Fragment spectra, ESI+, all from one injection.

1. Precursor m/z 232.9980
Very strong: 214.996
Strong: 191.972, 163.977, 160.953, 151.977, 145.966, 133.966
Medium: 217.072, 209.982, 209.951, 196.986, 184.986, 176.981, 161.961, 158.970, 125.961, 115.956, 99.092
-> Likely inorganic or metal-containing ion. It comes off at 3.3 min.

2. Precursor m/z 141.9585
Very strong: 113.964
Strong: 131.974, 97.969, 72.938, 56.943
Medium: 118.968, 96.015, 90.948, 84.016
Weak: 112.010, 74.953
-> Likely inorganic or metal-containing ion. It comes off at 3.4 min.

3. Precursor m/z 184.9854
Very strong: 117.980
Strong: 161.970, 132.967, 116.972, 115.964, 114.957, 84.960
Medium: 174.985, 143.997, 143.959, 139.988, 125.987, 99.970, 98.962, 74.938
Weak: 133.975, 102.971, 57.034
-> Likely inorganic or metal-containing ion. It comes off at 3.4 min.

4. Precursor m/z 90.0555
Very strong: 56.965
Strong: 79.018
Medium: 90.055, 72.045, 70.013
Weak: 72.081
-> Tentative composition C3H8NO2+. Some main peaks are unassigned, so the spectrum may be mixed. It comes off at 3.5 min.

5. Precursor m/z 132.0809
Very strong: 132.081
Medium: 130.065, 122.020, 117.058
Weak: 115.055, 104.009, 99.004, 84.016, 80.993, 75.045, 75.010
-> Ion formula C9H10N+; adduct and structure open. It comes off at 3.5 min.

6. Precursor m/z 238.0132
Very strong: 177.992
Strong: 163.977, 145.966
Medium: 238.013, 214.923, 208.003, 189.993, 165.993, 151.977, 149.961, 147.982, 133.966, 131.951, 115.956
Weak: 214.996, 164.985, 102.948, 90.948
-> Likely inorganic or metal-containing ion. It comes off at 3.5 min.

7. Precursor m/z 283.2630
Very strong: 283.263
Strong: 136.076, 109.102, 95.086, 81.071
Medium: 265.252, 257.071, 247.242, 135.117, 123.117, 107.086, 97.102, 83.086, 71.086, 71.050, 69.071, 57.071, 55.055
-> Likely formula C18H34O2 ([M+H]+, ion C18H35O2+). It comes off at 3.5 min.
Annotated peaks: 283.263 C18H35O2+ (precursor) | 247.242 C18H31+ (2 H2O lost) | 135.117 C10H15+ | 123.117 C9H15+ | 109.102 C8H13+ | 107.086 C8H11+ | 97.102 C7H13+ | 95.086 C7H11+ | 83.086 C6H11+ | 81.071 C6H9+ | 71.086 C5H11+ | 71.050 C4H7O+ | 69.071 C5H9+ | 57.071 C4H9+ | 55.055 C4H7+

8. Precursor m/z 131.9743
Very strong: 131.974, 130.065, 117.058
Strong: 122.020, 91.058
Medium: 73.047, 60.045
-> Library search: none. No confident formula. It comes off at 3.5 min.

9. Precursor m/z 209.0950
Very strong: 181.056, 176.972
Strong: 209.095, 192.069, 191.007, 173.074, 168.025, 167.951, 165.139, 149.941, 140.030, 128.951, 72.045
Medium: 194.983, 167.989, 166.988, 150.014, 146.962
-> Tentative composition C7H17N2O3S+. The call may need more than this one scan. Some main peaks are unassigned, so the spectrum may be mixed. It comes off at 3.5 min.

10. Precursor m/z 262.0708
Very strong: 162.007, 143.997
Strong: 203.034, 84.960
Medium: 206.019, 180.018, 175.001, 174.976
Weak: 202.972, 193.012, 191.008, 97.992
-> Reads as calcium adduct ion (CaC7H16N3O5+). It comes off at 3.5 min.

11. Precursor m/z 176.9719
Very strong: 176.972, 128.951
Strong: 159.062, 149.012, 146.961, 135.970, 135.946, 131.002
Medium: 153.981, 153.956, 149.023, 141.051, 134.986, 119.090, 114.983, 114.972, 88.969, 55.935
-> Likely inorganic or metal-containing ion. It comes off at 3.6 min.

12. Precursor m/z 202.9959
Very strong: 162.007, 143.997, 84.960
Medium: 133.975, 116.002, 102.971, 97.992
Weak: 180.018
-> Likely inorganic or metal-containing ion. This scan alone may not settle the call. It comes off at 3.6 min.

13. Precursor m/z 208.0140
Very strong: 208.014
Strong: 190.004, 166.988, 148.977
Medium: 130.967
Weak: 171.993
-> Likely inorganic or metal-containing ion. It comes off at 3.6 min.

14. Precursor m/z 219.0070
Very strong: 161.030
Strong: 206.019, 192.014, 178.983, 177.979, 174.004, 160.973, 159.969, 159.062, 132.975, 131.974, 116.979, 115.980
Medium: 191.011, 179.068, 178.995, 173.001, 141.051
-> Likely inorganic or metal-containing ion. This scan alone may not settle the call. It comes off at 3.6 min.

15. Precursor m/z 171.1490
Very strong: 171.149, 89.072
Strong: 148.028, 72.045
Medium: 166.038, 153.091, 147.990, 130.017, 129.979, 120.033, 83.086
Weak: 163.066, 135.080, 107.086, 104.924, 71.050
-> Likely formula C9H18N2O ([M+H]+, ion C9H19N2O+). This scan alone may not settle the call. It comes off at 3.6 min.
Candidates for C9H18N2O [M+H]+, with the chance of each: 3-Cyclohexyl-1,1-dimethylurea, CN(C)C(=O)NC1CCCCC1 (12%) | other (88%)
Annotated peaks: 171.149 C9H19N2O+ (precursor) | 107.086 C8H11+ (CH8N2O lost) | 89.072 C3H9N2O+ (C6H10 lost) | 83.086 C6H11+ (C3H8N2O lost) | 72.045 C3H6NO+ (C6H13N lost) | 71.050 C4H7O+

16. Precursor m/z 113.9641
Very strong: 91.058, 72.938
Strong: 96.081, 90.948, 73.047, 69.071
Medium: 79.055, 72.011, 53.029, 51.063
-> Reads as iron adduct ion (FeC2H4NO+). This scan alone may not settle the call. It comes off at 3.6 min.

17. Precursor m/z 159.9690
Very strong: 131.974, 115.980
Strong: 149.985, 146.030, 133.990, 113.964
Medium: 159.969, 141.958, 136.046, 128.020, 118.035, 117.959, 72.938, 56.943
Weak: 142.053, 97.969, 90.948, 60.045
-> Likely inorganic or metal-containing ion. It comes off at 3.6 min.

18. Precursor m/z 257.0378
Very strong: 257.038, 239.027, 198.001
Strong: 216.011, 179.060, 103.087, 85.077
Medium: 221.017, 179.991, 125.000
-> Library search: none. Formula candidates: C13H9N2O2S+ (score 0.57, explains 76%); C7H10N2NaO7+ (score 0.42, explains 75%). If right, neutral C13H8N2O2S, [M+H]+. If C13H9N2O2S+: fragment formulas: 239.027 C13H7N2OS+, 216.011 C11H6NO2S+, 179.060 C12H7N2+. Neutral losses: H2O to 239.027. It comes off at 3.6 min.

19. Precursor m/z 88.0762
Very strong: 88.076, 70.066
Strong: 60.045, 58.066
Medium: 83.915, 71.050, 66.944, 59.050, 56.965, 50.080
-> Likely formula C4H9NO ([M+H]+, ion C4H10NO+). It comes off at 3.6 min.
Candidates for C4H9NO [M+H]+, with the chance of each: N-ethylacetamide, CCNC(C)=O (43%) | 3-methylazetidin-2-ol, CC1CNC1O (6%) | 1-methylazetidin-2-ol, CN1CCC1O (6%) | 2-methylazetidin-2-ol, CC1(O)CCN1 (4%) | other (41%)
Annotated peaks: 88.076 C4H10NO+ (precursor) | 71.050 C4H7O+ (NH3 lost) | 70.066 C4H8N+ (H2O lost) | 60.045 C2H6NO+ (C2H4 lost) | 59.050 C3H7O+ (CH3N lost) | 58.066 C3H8N+ (CH2O lost)

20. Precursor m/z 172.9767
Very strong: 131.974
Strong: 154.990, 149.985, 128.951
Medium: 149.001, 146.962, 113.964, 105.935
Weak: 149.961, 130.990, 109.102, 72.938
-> Likely inorganic or metal-containing ion. It comes off at 3.7 min.

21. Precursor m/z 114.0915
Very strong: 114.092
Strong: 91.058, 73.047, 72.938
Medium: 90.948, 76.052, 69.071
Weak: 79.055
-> Ion formula C6H12NO+; adduct and structure open. It comes off at 3.7 min.

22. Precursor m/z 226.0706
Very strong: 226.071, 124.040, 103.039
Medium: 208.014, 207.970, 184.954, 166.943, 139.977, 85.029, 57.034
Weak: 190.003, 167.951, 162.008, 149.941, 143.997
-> Tentative composition C10H12NO5+. It comes off at 3.7 min.
Annotated peaks: 226.071 C10H12NO5+ (precursor) | 124.040 C6H6NO2+ | 103.039 C4H7O3+ | 85.029 C4H5O2+ | 57.034 C3H5O+

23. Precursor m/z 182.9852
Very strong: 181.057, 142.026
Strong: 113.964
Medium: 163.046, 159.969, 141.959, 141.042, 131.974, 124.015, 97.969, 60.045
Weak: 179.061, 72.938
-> Reads as iron adduct ion (FeC5H7N2O2+). It comes off at 3.7 min.

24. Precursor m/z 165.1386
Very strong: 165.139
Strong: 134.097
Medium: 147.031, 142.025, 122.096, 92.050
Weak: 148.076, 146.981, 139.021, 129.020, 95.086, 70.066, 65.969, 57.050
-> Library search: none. No confident formula. Neutral losses: CH5N to 134.097. Low-mass fragments fit 134.097 C9H12N+, 122.096 C8H12N+, 95.086 C7H11+, 92.050 C6H6N+, 70.066 C4H8N+. It comes off at 3.7 min.

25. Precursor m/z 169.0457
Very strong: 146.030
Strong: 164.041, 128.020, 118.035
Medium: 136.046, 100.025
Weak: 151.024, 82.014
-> Reads as magnesium adduct ion (MgC5H9N2O3+). It comes off at 3.7 min.

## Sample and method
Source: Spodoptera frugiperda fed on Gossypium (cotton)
Acquired on: Q Exactive
Preparation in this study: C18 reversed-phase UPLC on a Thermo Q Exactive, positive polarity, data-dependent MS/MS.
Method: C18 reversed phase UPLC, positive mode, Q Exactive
Material: larval faeces
Title: Massive Cotton pos gutcontent faeces
Repository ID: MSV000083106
